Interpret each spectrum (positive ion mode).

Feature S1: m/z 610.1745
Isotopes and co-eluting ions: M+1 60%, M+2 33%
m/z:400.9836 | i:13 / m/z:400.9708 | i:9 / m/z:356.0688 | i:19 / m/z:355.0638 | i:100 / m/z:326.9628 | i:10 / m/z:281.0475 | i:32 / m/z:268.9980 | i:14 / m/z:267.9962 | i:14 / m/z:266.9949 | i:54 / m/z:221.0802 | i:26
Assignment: Reads as siloxane background ion. A better scan would help confirm this. RT = 17.9 min Collision energy 15.

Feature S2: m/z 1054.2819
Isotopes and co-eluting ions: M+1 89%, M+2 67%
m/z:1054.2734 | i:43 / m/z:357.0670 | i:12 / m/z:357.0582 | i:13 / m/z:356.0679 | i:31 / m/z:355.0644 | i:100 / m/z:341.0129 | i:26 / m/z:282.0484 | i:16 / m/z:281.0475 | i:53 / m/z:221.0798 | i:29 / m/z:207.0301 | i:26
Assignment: Reads as siloxane background ion. A better scan would help confirm this. RT = 18.0 min Collision energy 15.

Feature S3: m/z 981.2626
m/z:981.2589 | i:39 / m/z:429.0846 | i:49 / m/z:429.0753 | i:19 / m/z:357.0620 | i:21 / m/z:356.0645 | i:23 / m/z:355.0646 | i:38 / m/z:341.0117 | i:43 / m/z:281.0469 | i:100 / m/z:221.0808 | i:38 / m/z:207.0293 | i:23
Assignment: Reads as siloxane background ion. A better scan would help confirm this. RT = 18.0 min Collision energy 15.

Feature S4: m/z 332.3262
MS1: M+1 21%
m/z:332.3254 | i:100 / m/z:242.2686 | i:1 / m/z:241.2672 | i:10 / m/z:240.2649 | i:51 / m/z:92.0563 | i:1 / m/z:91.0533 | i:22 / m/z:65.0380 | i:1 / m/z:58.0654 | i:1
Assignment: Tentative formulas, best first: C18H42N3O2+ (score 0.10, explains 83%). RT = 18.0 min Collision energy 15.

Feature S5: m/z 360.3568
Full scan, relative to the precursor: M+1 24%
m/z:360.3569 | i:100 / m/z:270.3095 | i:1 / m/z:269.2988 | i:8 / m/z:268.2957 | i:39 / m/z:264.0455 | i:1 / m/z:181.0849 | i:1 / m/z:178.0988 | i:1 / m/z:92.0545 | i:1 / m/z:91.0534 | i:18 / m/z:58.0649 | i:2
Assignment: Likely Cetalkonium, CCCCCCCCCCCCCCCC[N+](C)(C)Cc1ccccc1 or a close isomer (C25H46N, [M]+). Class: Benzene and substituted derivatives. RT = 18.0 min Collision energy 15.
Peak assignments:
  m/z 58.0649 C3H8N+
  m/z 91.0534 C7H7+
  m/z 268.2957 C18H38N+ (loss of C7H8)
  m/z 360.3569 C25H46N+ (precursor)
Structure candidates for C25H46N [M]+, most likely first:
  0.80 Cetalkonium, CCCCCCCCCCCCCCCC[N+](C)(C)Cc1ccccc1
  0.20 something else

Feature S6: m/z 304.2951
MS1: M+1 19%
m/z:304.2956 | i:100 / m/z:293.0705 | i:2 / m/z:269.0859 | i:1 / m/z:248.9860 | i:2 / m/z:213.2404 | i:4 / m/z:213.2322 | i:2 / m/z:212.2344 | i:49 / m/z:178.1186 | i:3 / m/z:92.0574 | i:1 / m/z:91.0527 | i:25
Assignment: Tentative formulas, best first: C16H38N3O2+ (score 0.19, explains 47%). RT = 18.0 min Collision energy 15.

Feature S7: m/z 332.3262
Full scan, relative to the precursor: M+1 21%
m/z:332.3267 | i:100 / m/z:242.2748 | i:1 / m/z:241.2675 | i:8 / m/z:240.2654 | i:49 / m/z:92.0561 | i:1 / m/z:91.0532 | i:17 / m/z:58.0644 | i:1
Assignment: Likely Benzyl-dimethyl-tetradecylammonium, CCCCCCCCCCCCCC[N+](C)(C)Cc1ccccc1 or a close isomer (C23H42N, [M]+). Class: Benzene and substituted derivatives. A better scan would help confirm this. RT = 18.0 min Collision energy 15.
Peak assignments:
  m/z 91.0532 C7H7+
  m/z 240.2654 C16H34N+ (loss of C7H8)
  m/z 332.3267 C23H42N+ (precursor)
Structure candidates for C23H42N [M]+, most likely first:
  0.89 Benzyl-dimethyl-tetradecylammonium, CCCCCCCCCCCCCC[N+](C)(C)Cc1ccccc1
  0.11 something else

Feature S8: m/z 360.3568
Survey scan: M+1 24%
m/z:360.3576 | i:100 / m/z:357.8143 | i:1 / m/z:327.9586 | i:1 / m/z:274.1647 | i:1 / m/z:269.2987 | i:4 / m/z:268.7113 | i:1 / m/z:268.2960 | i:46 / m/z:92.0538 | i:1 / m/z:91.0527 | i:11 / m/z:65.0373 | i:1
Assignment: Likely Cetalkonium, CCCCCCCCCCCCCCCC[N+](C)(C)Cc1ccccc1 or a close isomer (C25H46N, [M]+). Class: Benzene and substituted derivatives. RT = 18.0 min Collision energy 15.
Peak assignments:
  m/z 91.0527 C7H7+
  m/z 268.2960 C18H38N+ (loss of C7H8)
  m/z 360.3576 C25H46N+ (precursor)
Structure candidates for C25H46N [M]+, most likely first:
  0.80 Cetalkonium, CCCCCCCCCCCCCCCC[N+](C)(C)Cc1ccccc1
  0.20 something else

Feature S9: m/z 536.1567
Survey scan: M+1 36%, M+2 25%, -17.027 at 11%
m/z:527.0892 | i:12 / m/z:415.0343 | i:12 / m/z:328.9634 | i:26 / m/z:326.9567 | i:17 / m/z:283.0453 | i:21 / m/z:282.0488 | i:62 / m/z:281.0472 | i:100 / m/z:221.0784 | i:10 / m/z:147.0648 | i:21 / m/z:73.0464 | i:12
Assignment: Reads as siloxane background ion. A better scan would help confirm this. RT = 18.0 min Collision energy 15.

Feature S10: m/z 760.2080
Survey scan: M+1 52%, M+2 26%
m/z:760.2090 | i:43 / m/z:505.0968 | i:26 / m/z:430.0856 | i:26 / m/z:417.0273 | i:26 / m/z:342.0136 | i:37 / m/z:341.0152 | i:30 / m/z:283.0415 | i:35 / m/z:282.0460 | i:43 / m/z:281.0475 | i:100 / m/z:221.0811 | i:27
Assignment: Reads as siloxane background ion. A better scan would help confirm this. RT = 18.0 min Collision energy 15.

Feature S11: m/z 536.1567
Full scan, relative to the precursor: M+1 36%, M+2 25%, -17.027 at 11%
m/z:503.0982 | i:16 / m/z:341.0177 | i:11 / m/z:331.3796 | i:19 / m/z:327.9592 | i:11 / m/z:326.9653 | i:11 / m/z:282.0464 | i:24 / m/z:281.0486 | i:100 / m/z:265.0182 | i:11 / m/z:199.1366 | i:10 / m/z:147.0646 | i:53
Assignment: Reads as siloxane background ion. A better scan would help confirm this. RT = 18.0 min Collision energy 15.

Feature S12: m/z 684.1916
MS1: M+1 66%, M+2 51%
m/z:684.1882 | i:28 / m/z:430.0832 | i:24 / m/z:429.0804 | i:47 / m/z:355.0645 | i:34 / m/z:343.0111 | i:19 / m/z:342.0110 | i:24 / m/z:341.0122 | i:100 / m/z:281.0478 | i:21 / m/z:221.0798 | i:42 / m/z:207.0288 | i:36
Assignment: Reads as siloxane background ion. A better scan would help confirm this. RT = 18.0 min Collision energy 15.

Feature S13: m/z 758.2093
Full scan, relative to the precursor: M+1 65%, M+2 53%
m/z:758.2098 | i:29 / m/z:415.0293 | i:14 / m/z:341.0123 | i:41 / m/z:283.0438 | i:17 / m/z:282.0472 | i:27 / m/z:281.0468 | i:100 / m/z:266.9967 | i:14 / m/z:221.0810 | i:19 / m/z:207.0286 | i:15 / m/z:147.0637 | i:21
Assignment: Reads as siloxane background ion. RT = 18.0 min Collision energy 15.

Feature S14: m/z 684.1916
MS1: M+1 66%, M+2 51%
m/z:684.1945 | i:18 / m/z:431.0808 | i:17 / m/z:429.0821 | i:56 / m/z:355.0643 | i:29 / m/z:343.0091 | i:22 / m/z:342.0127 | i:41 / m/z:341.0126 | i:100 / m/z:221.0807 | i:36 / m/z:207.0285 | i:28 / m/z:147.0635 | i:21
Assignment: Reads as siloxane background ion. RT = 18.0 min Collision energy 15.

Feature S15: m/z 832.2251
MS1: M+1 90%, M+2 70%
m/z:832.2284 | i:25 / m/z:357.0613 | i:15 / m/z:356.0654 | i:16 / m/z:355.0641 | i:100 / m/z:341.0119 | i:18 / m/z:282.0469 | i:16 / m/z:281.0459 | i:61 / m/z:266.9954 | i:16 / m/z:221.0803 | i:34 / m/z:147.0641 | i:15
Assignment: Reads as siloxane background ion. RT = 18.1 min Collision energy 15.

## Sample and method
Mass spectrometer: Waters SYNAPT G2-S
